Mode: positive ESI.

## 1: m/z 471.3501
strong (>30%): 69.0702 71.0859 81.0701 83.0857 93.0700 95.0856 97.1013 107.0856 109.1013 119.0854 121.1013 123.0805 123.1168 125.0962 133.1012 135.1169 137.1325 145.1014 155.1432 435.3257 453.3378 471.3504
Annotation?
Peaks explained: 453.3378 C30H45O3+, 95.0856 C7H11+. Ion C30H47O4+, likely [M+H]+ of C30H46O4; structure open. Estimated probability 0.87. It comes off at 301 s.

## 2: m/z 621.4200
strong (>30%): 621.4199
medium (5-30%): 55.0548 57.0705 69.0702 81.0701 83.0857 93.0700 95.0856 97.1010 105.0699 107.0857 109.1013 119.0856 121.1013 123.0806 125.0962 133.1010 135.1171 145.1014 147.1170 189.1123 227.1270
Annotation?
Ion C30H62NaO11+, likely [M+Na]+ of C30H62O11; structure open. Another ion of the same compound would help confirm this. Estimated probability 0.82. It comes off at 310 s.

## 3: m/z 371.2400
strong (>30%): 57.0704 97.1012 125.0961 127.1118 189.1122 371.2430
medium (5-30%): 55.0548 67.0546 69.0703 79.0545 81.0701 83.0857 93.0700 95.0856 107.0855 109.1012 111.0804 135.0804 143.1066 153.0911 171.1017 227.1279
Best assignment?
Peaks explained: 189.1122 C9H17O4+, 127.1118 C8H15O+, 97.1012 C7H13+, 57.0704 C4H9+. Ion formula probably C20H35O6+. Estimated probability 0.88. It comes off at 300 s.

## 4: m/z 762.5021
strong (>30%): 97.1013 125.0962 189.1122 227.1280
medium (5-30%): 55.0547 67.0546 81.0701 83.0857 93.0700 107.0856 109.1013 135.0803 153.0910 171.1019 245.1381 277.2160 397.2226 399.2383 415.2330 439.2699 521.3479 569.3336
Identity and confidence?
Assigned ions: 227.1280 C12H19O4+, 189.1122 C9H17O4+, 97.1013 C7H13+. Ion C39H72NO13+, likely [M+NH4]+ of C39H68O13; structure open. Estimated probability 0.75. It comes off at 301 s.

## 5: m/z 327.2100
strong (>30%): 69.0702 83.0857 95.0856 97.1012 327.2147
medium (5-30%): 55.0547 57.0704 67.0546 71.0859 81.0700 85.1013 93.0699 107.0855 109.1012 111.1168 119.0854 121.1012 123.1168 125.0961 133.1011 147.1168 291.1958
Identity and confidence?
Formula candidates: C25H27+, score 0.60; C17H31N2O2S+, score 0.38. Assuming C25H27+: fragments: 97.1012 C7H13+, 83.0857 C6H11+. It comes off at 304 s.

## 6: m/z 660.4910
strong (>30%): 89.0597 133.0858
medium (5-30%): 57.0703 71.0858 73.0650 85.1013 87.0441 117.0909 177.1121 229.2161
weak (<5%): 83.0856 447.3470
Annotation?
Fragments: 89.0597 C4H9O2+, 85.1013 C6H13+, 71.0858 C5H11+, 57.0703 C4H9+. [M+NH4]+ of C32H66O12; a weak lead is CCCCCCCCCCOCCOCCOCCOCCOCCOCCOCCOCCOCCOCCOCCO or something close to it. Estimated probability 0.60. It comes off at 309 s.
Chance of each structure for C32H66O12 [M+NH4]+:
- CCCCCCCCCCOCCOCCOCCOCCOCCOCCOCCOCCOCCOCCOCCO (60%)
- something else (40%)

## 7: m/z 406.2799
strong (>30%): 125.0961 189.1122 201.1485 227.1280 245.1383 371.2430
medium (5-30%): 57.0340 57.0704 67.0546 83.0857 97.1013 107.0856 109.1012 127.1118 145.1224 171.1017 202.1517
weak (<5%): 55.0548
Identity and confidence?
Neutral losses: H2O + NH3 to 371.2430. Assigned ions: 371.2430 C20H35O6+, 245.1383 C12H21O5+, 201.1485 C11H21O3+, 189.1122 C9H17O4+. Ion formula probably C20H40NO7+. It comes off at 300 s.

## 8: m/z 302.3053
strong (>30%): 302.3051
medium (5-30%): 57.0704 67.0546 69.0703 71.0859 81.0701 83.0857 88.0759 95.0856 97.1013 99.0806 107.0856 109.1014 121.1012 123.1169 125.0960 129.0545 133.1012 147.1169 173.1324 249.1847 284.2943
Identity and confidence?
Neutral losses: H2O to 284.2943. Main product ions: 284.2943 C18H38NO+, 109.1014 C8H13+, 95.0856 C7H11+, 81.0701 C6H9+. Ion formula probably C18H40NO2+. Estimated probability 0.86. It comes off at 299 s.

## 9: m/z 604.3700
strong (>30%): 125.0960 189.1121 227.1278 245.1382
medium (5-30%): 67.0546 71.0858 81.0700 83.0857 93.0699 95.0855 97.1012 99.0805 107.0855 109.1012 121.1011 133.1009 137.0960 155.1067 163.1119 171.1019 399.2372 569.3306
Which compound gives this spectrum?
Peaks explained: 245.1382 C12H21O5+, 227.1278 C12H19O4+, 189.1121 C9H17O4+. Ion formula probably C30H54NO11+. It comes off at 308 s.

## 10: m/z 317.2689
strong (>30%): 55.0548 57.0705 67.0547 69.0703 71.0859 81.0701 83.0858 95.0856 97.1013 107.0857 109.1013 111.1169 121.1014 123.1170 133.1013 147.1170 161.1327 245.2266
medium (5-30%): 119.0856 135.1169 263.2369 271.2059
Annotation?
Neutral losses: 3 H2O to 263.2369. Assigned ions: 97.1013 C7H13+, 95.0856 C7H11+, 83.0858 C6H11+, 81.0701 C6H9+, 69.0703 C5H9+, 57.0705 C4H9+. Likely 9,10-Dihydroxystearic acid, CCCCCCCCC(O)C(O)CCCCCCCC(=O)O or a close isomer (C18H36O4, [M+H]+). Estimated probability 0.83. It comes off at 299 s.

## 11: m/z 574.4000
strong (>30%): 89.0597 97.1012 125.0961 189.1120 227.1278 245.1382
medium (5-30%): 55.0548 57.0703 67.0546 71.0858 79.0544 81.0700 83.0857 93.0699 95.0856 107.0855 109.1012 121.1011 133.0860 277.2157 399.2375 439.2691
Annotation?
Fragments with one fitting formula: 109.1012 C8H13+, 97.1012 C7H13+, 89.0597 C4H9O2+, 81.0700 C6H9+, 67.0546 C5H7+. It comes off at 308 s.

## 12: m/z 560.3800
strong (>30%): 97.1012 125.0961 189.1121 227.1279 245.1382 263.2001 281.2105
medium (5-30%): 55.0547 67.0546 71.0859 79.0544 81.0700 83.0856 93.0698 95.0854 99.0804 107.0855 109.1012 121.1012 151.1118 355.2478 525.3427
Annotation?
Neutral losses: H2O + NH3 to 525.3427. Fragments with one fitting formula: 107.0855 C8H11+, 97.1012 C7H13+, 95.0854 C7H11+, 83.0856 C6H11+, 81.0700 C6H9+. Formula candidates: C29H54NO9+, score 0.39. It comes off at 309 s.

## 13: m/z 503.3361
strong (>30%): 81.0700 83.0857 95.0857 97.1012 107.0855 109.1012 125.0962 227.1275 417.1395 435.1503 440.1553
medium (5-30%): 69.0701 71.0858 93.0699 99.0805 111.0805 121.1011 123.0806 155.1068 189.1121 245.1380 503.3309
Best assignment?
Composition C30H47O6+; not identified further. This scan alone may not settle the call. Estimated probability 0.96. It comes off at 309 s.

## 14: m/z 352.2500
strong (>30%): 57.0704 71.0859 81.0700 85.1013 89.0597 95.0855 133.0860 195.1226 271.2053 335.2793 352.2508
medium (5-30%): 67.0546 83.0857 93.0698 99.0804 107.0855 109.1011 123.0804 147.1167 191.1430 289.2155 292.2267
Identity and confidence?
Peaks explained: 271.2053 C19H27O+, 95.0855 C7H11+, 85.1013 C6H13+, 81.0700 C6H9+, 71.0859 C5H11+, 57.0704 C4H9+. Ion formula probably C20H34NO4+. Estimated probability 0.63. It comes off at 306 s.

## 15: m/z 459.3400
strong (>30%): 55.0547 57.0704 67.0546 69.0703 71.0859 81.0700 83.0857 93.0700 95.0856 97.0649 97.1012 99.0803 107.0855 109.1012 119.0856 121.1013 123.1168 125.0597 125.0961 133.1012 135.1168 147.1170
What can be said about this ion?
Fragments with one fitting formula: 109.1012 C8H13+, 97.1012 C7H13+, 95.0856 C7H11+, 81.0700 C6H9+, 69.0703 C5H9+. It comes off at 309 s.

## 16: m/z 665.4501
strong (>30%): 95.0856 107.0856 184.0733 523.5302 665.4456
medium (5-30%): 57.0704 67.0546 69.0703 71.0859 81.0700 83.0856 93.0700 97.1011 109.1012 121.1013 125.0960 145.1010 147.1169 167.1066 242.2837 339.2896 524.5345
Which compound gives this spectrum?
Fragments with one fitting formula: 109.1012 C8H13+, 107.0856 C8H11+, 97.1011 C7H13+, 95.0856 C7H11+, 81.0700 C6H9+. It comes off at 310 s.

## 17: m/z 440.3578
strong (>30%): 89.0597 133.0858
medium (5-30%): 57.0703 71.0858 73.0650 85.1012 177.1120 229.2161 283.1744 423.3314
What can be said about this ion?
Neutral losses: NH3 to 423.3314. Main product ions: 89.0597 C4H9O2+, 85.1012 C6H13+, 71.0858 C5H11+. [M+NH4]+ of C22H46O7; a weak lead is CCCCCCCCCCOCCOCCOCCOCCOCCOCCO or something close to it. Estimated probability 0.64. It comes off at 310 s.
Chance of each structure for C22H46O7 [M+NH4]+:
- CCCCCCCCCCOCCOCCOCCOCCOCCOCCO (64%)
- CC(C)CCCCCCCOCCOCCOCCOCCOCCOCCO (6%)
- something else (30%)

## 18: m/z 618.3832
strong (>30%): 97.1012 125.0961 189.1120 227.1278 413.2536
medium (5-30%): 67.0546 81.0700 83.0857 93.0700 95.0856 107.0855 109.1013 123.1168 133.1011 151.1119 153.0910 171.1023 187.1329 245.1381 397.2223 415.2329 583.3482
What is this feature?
Neutral losses: H2O + NH3 to 583.3482. Main product ions: 413.2536 C22H37O7+, 227.1278 C12H19O4+, 189.1120 C9H17O4+. Ion formula probably C31H56NO11+. It comes off at 303 s.

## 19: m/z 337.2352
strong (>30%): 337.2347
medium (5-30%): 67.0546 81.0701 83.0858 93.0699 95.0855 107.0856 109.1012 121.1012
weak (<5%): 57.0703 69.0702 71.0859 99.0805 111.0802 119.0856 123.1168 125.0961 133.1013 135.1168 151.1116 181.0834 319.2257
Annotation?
Neutral losses: H2O to 319.2257. Peaks explained: 109.1012 C8H13+, 107.0856 C8H11+, 95.0855 C7H11+, 93.0699 C7H9+, 81.0701 C6H9+, 67.0546 C5H7+. A weak lead: FA 18:1;O2, C18H34O4, [M+Na]+. Estimated probability 0.53. It comes off at 306 s.

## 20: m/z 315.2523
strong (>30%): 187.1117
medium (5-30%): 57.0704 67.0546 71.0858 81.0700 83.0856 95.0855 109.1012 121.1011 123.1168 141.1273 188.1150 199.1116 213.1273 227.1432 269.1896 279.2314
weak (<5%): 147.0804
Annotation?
Fragment formulas: 141.1273 C9H17O+, 81.0700 C6H9+, 71.0858 C5H11+, 57.0704 C4H9+. Ion C18H35O4+, likely [M+H]+ of C18H34O4; structure open. Some main peaks are unassigned, so the spectrum may be mixed. It comes off at 305 s.

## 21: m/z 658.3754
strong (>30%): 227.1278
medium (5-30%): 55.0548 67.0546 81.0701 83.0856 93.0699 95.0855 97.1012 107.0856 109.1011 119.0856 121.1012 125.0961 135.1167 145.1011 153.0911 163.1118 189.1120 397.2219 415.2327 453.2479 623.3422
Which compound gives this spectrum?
Fragments with one fitting formula: 135.1167 C10H15+, 107.0856 C8H11+, 97.1012 C7H13+, 95.0855 C7H11+, 81.0701 C6H9+. Formula candidates: C33H56NO12+, score 0.08. It comes off at 302 s.

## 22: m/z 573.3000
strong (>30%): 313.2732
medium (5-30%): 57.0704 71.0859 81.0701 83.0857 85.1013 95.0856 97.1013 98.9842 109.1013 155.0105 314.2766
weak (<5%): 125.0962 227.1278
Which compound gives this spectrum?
Fragment formulas: 313.2732 C19H37O3+, 155.0105 C3H8O5P+. Probably LPI 16:0, C25H49O12P, as [M+H]+. Estimated probability 0.77. It comes off at 298 s.

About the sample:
Sample origin: Homo sapiens
Instrument: Q Exactive
Clinical group: healthy
Material: anal region
Method: C18 positive ESI, Q Exactive
Extract: ethanol-water (9:1)
Project: Amerindians UrbanizationGradient
Keywords: feces, urine, skin, urban
Accession: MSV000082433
